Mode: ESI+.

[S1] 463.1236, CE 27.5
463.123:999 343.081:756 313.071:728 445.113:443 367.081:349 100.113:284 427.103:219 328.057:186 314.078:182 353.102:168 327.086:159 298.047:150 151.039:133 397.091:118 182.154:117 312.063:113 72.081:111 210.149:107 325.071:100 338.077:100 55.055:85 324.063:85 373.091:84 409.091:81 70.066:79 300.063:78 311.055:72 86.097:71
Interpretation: Neutral losses: H2O to 445.113, 2 H2O to 427.103. Fragments with one fitting formula: 100.113 C6H14N+, 86.097 C5H12N+.

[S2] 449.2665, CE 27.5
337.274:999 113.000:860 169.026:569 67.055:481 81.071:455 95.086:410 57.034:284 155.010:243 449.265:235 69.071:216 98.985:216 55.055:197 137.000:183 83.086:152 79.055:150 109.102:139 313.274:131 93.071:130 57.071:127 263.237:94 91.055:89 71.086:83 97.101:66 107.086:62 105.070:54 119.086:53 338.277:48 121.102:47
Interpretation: [M+H]+ of C22H41O7P; a weak lead is CCCCCC=CCC=CCCCCCCCC(=O)OCC(O)COP(=O)(O)OC or something close to it.
Fragment ions: 449.265 precursor | 337.274 C21H37O3+ (loss of CH5O4P) | 313.274 C19H37O3+ (loss of C3H5O4P) | 263.237 C18H31O+ (loss of C4H11O6P) | 169.026 C4H10O5P+ | 155.010 C3H8O5P+ | 137.000 C3H6O4P+ | 121.102 C9H13+ | 119.086 C9H11+ | 113.000 CH6O4P+ | 109.102 C8H13+ | 107.086 C8H11+ | 105.070 C8H9+ | 98.985 H4O4P+ | 97.101 C7H13+ | 95.086 C7H11+ | 93.071 C7H9+ | 91.055 C7H7+ | 83.086 C6H11+ | 81.071 C6H9+ | 79.055 C6H7+ | 71.086 C5H11+ | 69.071 C5H9+ | 67.055 C5H7+ | 57.071 C4H9+ | 57.034 C3H5O+ | 55.055 C4H7+
Structure candidates for C22H41O7P [M+H]+, most likely first: CCCCCC=CCC=CCCCCCCCC(=O)OCC(O)COP(=O)(O)OC 0.51 | CCCCCC=CCC=CCCCCCCCC(=O)OC(CO)COP(=O)(O)OC (in silico) 0.04 | other 0.45

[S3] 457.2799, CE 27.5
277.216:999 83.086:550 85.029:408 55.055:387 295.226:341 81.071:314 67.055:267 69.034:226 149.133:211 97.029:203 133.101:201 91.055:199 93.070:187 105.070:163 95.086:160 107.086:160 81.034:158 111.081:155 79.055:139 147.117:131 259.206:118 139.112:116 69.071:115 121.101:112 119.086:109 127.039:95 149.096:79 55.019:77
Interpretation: Likely formula C24H40O8 ([M+H]+, ion C24H41O8+).
Fragment ions: 295.226 C18H31O3+ (loss of C6H10O5) | 277.216 C18H29O2+ (loss of C6H12O6) | 259.206 C18H27O+ (loss of C6H14O7) | 149.133 C11H17+ | 149.096 C10H13O+ | 147.117 C11H15+ | 139.112 C9H15O+ | 133.101 C10H13+ | 127.039 C6H7O3+ | 121.101 C9H13+ | 119.086 C9H11+ | 111.081 C7H11O+ | 107.086 C8H11+ | 105.070 C8H9+ | 97.029 C5H5O2+ | 95.086 C7H11+ | 93.070 C7H9+ | 91.055 C7H7+ | 85.029 C4H5O2+ | 83.086 C6H11+ | 81.071 C6H9+ | 81.034 C5H5O+ | 79.055 C6H7+ | 69.071 C5H9+ | 69.034 C4H5O+ | 67.055 C5H7+ | 55.055 C4H7+ | 55.019 C3H3O+

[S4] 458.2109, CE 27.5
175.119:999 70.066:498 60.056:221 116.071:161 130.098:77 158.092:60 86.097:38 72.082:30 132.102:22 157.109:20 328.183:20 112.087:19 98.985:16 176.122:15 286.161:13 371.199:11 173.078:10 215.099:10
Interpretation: Fragments with one fitting formula: 158.092 C6H12N3O2+, 130.098 C5H12N3O+, 116.071 C5H10NO2+.

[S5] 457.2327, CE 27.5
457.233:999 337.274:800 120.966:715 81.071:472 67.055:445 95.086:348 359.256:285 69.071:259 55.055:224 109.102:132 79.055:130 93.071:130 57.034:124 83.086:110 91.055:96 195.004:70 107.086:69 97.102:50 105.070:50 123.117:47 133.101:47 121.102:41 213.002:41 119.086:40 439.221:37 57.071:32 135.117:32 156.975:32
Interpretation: Composition C21H39NaO7P+; not identified further. Class: Glycerophospholipids.
Fragment ions: 457.233 precursor | 359.256 C21H36NaO3+ (loss of H3PO4) | 195.004 C3H9NaO6P+ | 133.101 C10H13+ | 123.117 C9H15+ | 121.102 C9H13+ | 119.086 C9H11+ | 109.102 C8H13+ | 107.086 C8H11+ | 105.070 C8H9+ | 97.102 C7H13+ | 95.086 C7H11+ | 93.071 C7H9+ | 91.055 C7H7+ | 83.086 C6H11+ | 81.071 C6H9+ | 79.055 C6H7+ | 69.071 C5H9+ | 67.055 C5H7+ | 57.034 C3H5O+ | 55.055 C4H7+

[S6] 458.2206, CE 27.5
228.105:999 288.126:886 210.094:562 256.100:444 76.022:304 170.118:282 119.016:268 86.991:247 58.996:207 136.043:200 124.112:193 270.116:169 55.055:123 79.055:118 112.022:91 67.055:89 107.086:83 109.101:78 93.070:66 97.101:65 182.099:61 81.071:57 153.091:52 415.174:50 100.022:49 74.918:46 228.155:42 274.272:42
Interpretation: Candidate ion formulas, none certain: C22H36NO7S+ 0.56. If C22H36NO7S+: main product ions: 288.126 C13H22NO4S+, 270.116 C13H20NO3S+, 256.100 C12H18NO3S+, 228.105 C11H18NO2S+, 210.094 C11H16NOS+, 182.099 C10H16NS+, 170.118 C9H16NO2+, 153.091 C9H13O2+, 136.043 C4H10NO2S+, 124.112 C8H14N+, 119.016 C4H7O2S+, 112.022 C5H6NS+, 109.101 C8H13+, 107.086 C8H11+, 100.022 C4H6NS+, 97.101 C7H13+, 93.070 C7H9+, 86.991 C3H3OS+, 81.071 C6H9+, 79.055 C6H7+, 76.022 C2H6NS+, 67.055 C5H7+, 58.996 C2H3S+, 55.055 C4H7+.

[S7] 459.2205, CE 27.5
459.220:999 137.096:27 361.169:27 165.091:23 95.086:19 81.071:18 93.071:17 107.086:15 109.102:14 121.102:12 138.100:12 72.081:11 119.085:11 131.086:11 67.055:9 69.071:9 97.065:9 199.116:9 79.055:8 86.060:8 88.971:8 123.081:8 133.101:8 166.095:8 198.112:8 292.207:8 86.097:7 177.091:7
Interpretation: Fragments with one fitting formula: 165.091 C10H13O2+, 137.096 C9H13O+, 133.101 C10H13+, 131.086 C10H11+, 123.081 C8H11O+, 121.102 C9H13+, 119.085 C9H11+, 109.102 C8H13+, 107.086 C8H11+, 97.065 C6H9O+, 95.086 C7H11+, 86.060 C4H8NO+, 72.081 C4H10N+.

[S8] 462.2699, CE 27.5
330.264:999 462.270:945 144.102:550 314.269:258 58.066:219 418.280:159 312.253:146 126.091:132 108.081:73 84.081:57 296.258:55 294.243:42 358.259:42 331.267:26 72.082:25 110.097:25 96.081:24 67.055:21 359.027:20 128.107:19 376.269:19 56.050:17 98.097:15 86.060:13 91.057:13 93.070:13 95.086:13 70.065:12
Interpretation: Best ion formula, uncertain: C22H40NO9+.
Fragment ions: 462.270 precursor | 418.280 C21H40NO7+ (loss of CO2) | 358.259 C19H36NO5+ (loss of C3H4O4) | 330.264 C18H36NO4+ (loss of C4H4O5) | 314.269 C18H36NO3+ (loss of C4H4O6) | 312.253 C18H34NO3+ (loss of C4H6O6) | 296.258 C18H34NO2+ (loss of C4H6O7) | 294.243 C18H32NO2+ (loss of C4H8O7) | 144.102 C7H14NO2+ | 126.091 C7H12NO+ | 108.081 C7H10N+ | 84.081 C5H10N+ | 58.066 C3H8N+
Structure candidates for C22H39NO9 [M+H]+, most likely first: C=CC1CC(O)C(CC)OC1OC1C(C)CC(N)C(OC2OC(CO)C(O)CC2O)C1O 0.21 | other 0.79

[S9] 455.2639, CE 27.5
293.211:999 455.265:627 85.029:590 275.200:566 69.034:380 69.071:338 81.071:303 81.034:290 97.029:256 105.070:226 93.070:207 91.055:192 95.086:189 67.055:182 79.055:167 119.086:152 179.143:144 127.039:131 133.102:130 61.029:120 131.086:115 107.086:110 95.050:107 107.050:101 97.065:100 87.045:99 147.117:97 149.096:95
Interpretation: Best ion formula, uncertain: C24H39O8+.
Fragment ions: 455.265 precursor | 293.211 C18H29O3+ (loss of C6H10O5) | 275.200 C18H27O2+ (loss of C6H12O6) | 179.143 C12H19O+ | 149.096 C10H13O+ | 147.117 C11H15+ | 133.102 C10H13+ | 131.086 C10H11+ | 127.039 C6H7O3+ | 119.086 C9H11+ | 107.086 C8H11+ | 107.050 C7H7O+ | 105.070 C8H9+ | 97.065 C6H9O+ | 97.029 C5H5O2+ | 95.086 C7H11+ | 95.050 C6H7O+ | 93.070 C7H9+ | 91.055 C7H7+ | 87.045 C4H7O2+ | 85.029 C4H5O2+ | 81.071 C6H9+ | 81.034 C5H5O+ | 79.055 C6H7+ | 69.071 C5H9+ | 69.034 C4H5O+ | 67.055 C5H7+ | 61.029 C2H5O2+

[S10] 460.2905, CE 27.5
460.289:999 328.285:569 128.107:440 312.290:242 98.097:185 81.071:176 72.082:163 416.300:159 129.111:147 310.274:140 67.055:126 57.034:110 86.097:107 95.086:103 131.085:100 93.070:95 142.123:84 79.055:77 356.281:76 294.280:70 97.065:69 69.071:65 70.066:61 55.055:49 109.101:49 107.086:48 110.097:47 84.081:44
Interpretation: Best ion formula, uncertain: C23H42NO8+.
Fragment ions: 460.289 precursor | 416.300 C22H42NO6+ (loss of CO2) | 356.281 C20H38NO4+ (loss of C3H4O4) | 328.285 C19H38NO3+ (loss of C4H4O5) | 312.290 C19H38NO2+ (loss of C4H4O6) | 310.274 C19H36NO2+ (loss of C4H6O6) | 294.280 C19H36NO+ (loss of C4H6O7) | 142.123 C8H16NO+ | 131.085 C10H11+ | 128.107 C7H14NO+ | 110.097 C7H12N+ | 109.101 C8H13+ | 107.086 C8H11+ | 98.097 C6H12N+ | 97.065 C6H9O+ | 95.086 C7H11+ | 93.070 C7H9+ | 86.097 C5H12N+ | 84.081 C5H10N+ | 81.071 C6H9+ | 79.055 C6H7+ | 72.082 C4H10N+ | 70.066 C4H8N+ | 69.071 C5H9+ | 67.055 C5H7+ | 57.034 C3H5O+ | 55.055 C4H7+

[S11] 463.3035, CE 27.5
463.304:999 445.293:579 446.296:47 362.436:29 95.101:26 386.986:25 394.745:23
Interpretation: Neutral losses: H2O to 445.293. Candidate ion formulas, none certain: C25H44NaO6+ 0.54. If right, neutral C25H44O6, [M+Na]+.

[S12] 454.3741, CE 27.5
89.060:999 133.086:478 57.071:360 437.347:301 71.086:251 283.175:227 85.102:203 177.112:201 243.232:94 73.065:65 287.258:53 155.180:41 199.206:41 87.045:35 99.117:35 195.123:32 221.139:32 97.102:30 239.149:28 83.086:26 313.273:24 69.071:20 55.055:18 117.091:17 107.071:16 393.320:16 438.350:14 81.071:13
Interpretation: [M+NH4]+ of C23H48O7; a weak lead is CCCCCCCCCCCOCCOCCOCCOCCOCCOCCO or something close to it. Class: Organooxygen compounds.
Fragment ions: 437.347 C23H49O7+ (loss of NH3) | 283.175 C12H27O7+ (loss of C11H25N) | 243.232 C15H31O2+ | 199.206 C13H27O+ | 177.112 C8H17O4+ | 155.180 C11H23+ | 133.086 C6H13O3+ | 89.060 C4H9O2+ | 85.102 C6H13+ | 73.065 C4H9O+ | 71.086 C5H11+ | 57.071 C4H9+
Structure candidates for C23H48O7 [M+NH4]+, most likely first: CCCCCCCCCCCOCCOCCOCCOCCOCCOCCO 0.67 | other 0.33

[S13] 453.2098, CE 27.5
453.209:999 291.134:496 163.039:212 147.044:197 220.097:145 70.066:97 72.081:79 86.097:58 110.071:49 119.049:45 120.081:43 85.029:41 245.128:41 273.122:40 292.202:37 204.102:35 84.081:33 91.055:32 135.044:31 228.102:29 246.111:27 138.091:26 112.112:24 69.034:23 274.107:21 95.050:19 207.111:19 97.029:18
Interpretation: Fragments with one fitting formula: 138.091 C8H12NO+, 120.081 C8H10N+, 110.071 C5H8N3+, 91.055 C7H7+, 86.097 C5H12N+, 85.029 C4H5O2+, 84.081 C5H10N+.

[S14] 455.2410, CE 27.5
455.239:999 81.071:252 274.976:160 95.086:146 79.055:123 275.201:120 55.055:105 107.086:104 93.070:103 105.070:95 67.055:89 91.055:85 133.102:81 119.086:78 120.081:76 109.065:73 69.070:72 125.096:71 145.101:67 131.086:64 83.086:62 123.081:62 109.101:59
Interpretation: Fragments with one fitting formula: 133.102 C10H13+, 131.086 C10H11+, 125.096 C8H13O+, 123.081 C8H11O+, 120.081 C8H10N+, 119.086 C9H11+, 109.101 C8H13+, 109.065 C7H9O+, 107.086 C8H11+, 105.070 C8H9+, 95.086 C7H11+, 93.070 C7H9+, 83.086 C6H11+, 81.071 C6H9+, 69.070 C5H9+. Possible markers: 120.081 (phenylalanine immonium).

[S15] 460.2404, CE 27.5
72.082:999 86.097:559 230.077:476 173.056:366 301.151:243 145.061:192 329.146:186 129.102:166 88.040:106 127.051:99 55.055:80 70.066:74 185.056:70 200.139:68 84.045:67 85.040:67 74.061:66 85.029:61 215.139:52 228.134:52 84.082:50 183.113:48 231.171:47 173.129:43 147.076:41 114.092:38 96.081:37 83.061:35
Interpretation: Best ion formula, uncertain: C19H34N5O8+. The call may need more than this one scan.
Fragment ions: 329.146 C13H21N4O6+ (loss of C6H13NO2) | 301.151 C12H21N4O5+ (loss of C7H13NO3) | 231.171 C11H23N2O3+ | 230.077 C8H12N3O5+ | 228.134 C10H18N3O3+ | 215.139 C10H19N2O3+ | 200.139 C9H18N3O2+ | 185.056 C7H9N2O4+ | 183.113 C9H15N2O2+ | 173.129 C8H17N2O2+ | 173.056 C6H9N2O4+ | 147.076 C5H11N2O3+ | 145.061 C5H9N2O3+ | 129.102 C6H13N2O+ | 127.051 C5H7N2O2+ | 88.040 C3H6NO2+ | 86.097 C5H12N+ | 85.040 C3H5N2O+ | 85.029 C4H5O2+ | 84.082 C5H10N+ | 84.045 C4H6NO+ | 74.061 C3H8NO+ | 72.082 C4H10N+ | 70.066 C4H8N+ | 55.055 C4H7+

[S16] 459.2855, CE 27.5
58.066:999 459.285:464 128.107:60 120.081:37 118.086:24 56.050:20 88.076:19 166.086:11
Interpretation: Best ion formula, uncertain: C26H39N2O5+.
Fragment ions: 459.285 precursor | 128.107 C7H14NO+ | 58.066 C3H8N+
Structure candidates for C26H35NO5 [M+NH4]+, most likely first: C=C1C2CC3(C1OC(C)=O)C1CC4C5(C)CCC(OC(C)=O)C4(C1N(CC)C5)C3CC2=O 0.20 | other 0.80

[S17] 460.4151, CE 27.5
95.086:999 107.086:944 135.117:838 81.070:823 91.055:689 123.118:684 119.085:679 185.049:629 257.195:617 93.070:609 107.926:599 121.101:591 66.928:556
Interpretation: Best ion formula, uncertain: C30H54NO2+.
Fragment ions: 135.117 C10H15+ | 123.118 C9H15+ | 121.101 C9H13+ | 119.085 C9H11+ | 107.086 C8H11+ | 95.086 C7H11+ | 93.070 C7H9+ | 91.055 C7H7+ | 81.070 C6H9+

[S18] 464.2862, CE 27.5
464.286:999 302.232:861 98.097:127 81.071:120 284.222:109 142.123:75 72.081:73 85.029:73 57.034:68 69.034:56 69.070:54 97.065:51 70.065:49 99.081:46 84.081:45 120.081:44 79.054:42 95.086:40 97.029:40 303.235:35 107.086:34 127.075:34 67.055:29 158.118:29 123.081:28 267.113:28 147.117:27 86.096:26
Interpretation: Fragments with one fitting formula: 142.123 C8H16NO+, 120.081 C8H10N+, 99.081 C6H11O+, 98.097 C6H12N+, 97.065 C6H9O+, 84.081 C5H10N+, 81.071 C6H9+, 72.081 C4H10N+, 70.065 C4H8N+, 69.070 C5H9+, 69.034 C4H5O+, 57.034 C3H5O+. Candidate ion formulas, none certain: C22H42NO9+ 0.48.

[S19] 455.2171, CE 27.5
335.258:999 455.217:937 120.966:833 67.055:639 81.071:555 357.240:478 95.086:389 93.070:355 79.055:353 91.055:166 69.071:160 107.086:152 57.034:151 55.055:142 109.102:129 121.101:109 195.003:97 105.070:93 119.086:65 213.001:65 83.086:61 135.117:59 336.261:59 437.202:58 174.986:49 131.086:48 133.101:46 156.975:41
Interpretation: Composition C21H37NaO7P+; not identified further. Class: Glycerophospholipids.
Fragment ions: 455.217 precursor | 357.240 C21H34NaO3+ (loss of H3PO4) | 195.003 C3H9NaO6P+ | 135.117 C10H15+ | 133.101 C10H13+ | 131.086 C10H11+ | 121.101 C9H13+ | 119.086 C9H11+ | 109.102 C8H13+ | 107.086 C8H11+ | 105.070 C8H9+ | 95.086 C7H11+ | 93.070 C7H9+ | 91.055 C7H7+ | 83.086 C6H11+ | 81.071 C6H9+ | 79.055 C6H7+ | 69.071 C5H9+ | 67.055 C5H7+ | 57.034 C3H5O+ | 55.055 C4H7+

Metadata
Source given for the study: Pinellia ternata
Mass spectrometer: Q Exactive
Project: Reference metabolome of Pinellia ternata, several tissues, redundant spectra removed
